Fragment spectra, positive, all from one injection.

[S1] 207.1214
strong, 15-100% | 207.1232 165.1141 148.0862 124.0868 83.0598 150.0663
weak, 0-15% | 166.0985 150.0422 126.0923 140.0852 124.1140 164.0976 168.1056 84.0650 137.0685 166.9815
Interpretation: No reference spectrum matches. No formula scored well. Small ions: 148.0862 C8H10N3+, 124.0868 C6H10N3+, 83.0598 C4H7N2+. It comes off at 9.5 min.

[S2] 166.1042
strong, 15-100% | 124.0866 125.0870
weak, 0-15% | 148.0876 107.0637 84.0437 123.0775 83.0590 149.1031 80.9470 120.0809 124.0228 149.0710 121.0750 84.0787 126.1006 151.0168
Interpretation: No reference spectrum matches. No formula scored well. It comes off at 9.4 min.

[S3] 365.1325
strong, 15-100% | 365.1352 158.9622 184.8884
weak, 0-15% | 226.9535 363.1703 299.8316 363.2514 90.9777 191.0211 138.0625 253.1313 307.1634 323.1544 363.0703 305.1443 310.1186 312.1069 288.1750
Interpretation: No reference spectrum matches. No formula scored well. It comes off at 9.4 min.

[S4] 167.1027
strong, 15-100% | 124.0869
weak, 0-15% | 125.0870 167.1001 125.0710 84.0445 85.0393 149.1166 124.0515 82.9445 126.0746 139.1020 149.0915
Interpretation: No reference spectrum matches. No formula scored well. Small ions: 124.0869 C6H10N3+. It comes off at 10.0 min.

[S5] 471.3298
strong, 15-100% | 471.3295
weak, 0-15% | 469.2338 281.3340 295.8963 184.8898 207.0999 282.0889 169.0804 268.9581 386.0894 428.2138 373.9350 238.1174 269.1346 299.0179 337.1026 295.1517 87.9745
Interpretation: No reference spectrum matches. No formula scored well. It comes off at 10.3 min.

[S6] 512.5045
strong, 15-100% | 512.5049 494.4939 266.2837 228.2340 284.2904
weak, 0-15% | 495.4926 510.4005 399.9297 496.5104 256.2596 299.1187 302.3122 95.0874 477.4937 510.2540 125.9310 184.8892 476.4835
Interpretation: Composition C32H66NO3+; not identified further. It comes off at 9.4 min.

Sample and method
Sample origin: Homo sapiens
Acquired on: impact
Study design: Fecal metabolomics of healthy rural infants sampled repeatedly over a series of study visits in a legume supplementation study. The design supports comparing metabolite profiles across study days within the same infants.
Sample: method: C18 reverse phase, ESI positive, Maxis Impact HD; time: day 18; material: feces; clinical group: healthy; extract: ethanol-water (9:1)
Dataset: Malawi Legume Study
